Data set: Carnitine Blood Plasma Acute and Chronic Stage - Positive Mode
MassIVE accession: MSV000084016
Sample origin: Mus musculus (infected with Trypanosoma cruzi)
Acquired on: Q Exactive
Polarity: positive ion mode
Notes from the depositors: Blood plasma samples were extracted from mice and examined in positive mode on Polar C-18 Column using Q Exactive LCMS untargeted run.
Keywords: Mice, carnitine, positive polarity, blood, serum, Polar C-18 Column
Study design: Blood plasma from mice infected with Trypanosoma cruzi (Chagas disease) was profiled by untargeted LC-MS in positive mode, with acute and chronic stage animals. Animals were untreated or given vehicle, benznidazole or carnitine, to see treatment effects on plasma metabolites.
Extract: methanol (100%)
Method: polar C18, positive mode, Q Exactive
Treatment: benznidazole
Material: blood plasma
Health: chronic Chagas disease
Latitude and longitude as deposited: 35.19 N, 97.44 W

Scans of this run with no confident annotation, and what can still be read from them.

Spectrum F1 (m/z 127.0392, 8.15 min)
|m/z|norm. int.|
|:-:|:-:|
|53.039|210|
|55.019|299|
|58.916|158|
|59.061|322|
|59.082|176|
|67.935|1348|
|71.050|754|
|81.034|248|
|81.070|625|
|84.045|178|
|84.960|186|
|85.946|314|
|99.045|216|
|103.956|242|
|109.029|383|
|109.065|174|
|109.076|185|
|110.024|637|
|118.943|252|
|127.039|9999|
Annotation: Ion formula C6H7O3+; adduct and structure open. A better scan would help confirm this.

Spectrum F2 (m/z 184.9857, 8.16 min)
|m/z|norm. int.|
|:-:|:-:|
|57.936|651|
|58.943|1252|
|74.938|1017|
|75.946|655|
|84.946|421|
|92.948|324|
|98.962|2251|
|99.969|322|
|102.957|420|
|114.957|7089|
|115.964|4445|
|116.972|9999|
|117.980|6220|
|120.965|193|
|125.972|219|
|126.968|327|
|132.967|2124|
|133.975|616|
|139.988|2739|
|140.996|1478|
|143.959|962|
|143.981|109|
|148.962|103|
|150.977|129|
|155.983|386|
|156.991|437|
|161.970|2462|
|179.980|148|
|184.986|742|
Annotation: Reads as inorganic or metal-containing ion.

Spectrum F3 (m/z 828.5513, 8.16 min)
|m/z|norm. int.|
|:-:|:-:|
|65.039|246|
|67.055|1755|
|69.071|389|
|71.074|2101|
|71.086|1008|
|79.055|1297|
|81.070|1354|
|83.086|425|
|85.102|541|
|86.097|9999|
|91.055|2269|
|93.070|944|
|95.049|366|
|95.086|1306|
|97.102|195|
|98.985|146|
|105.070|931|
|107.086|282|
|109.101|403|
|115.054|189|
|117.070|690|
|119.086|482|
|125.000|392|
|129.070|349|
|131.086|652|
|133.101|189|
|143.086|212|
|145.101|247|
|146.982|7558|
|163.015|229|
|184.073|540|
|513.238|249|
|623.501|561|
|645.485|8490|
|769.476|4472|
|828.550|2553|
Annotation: Ion C46H80NNaO8P+, likely [M+Na]+ of C46H80NO8P; structure open. Class: Glycerophospholipids.
Peaks: 67.055 = C5H7+; 71.086 = C5H11+; 79.055 = C6H7+; 81.070 = C6H9+; 83.086 = C6H11+; 85.102 = C6H13+; 86.097 = C5H12N+; 91.055 = C7H7+; 93.070 = C7H9+; 95.086 = C7H11+; 105.070 = C8H9+; 109.101 = C8H13+; 117.070 = C9H9+; 119.086 = C9H11+; 131.086 = C10H11+; 146.982 = C2H5NaO4P+; 828.550 = C46H80NNaO8P+ (precursor)
